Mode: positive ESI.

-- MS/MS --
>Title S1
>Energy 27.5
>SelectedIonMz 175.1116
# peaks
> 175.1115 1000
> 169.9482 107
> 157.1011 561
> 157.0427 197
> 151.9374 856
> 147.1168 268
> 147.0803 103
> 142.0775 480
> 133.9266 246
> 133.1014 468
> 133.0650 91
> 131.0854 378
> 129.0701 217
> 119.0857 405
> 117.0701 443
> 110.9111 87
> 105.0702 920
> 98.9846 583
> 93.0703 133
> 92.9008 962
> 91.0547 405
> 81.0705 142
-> The ion is C12H15O+.
Peak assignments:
- 81.0705 = C6H9+ (loss of C6H6O)
- 91.0547 = C7H7+ (loss of C5H8O)
- 93.0703 = C7H9+ (loss of C5H6O)
- 105.0702 = C8H9+ (loss of C4H6O)
- 117.0701 = C9H9+ (loss of C3H6O)
- 119.0857 = C9H11+ (loss of C3H4O)
- 129.0701 = C10H9+ (loss of C2H6O)
- 131.0854 = C10H11+ (loss of C2H4O)
- 133.0650 = C9H9O+ (loss of C3H6)
- 133.1014 = C10H13+ (loss of C2H2O)
- 142.0775 = C11H10+•
- 147.0803 = C10H11O+ (loss of C2H4)
- 147.1168 = C11H15+ (loss of CO)
- 157.1011 = C12H13+ (loss of H2O)
- 175.1115 = precursor
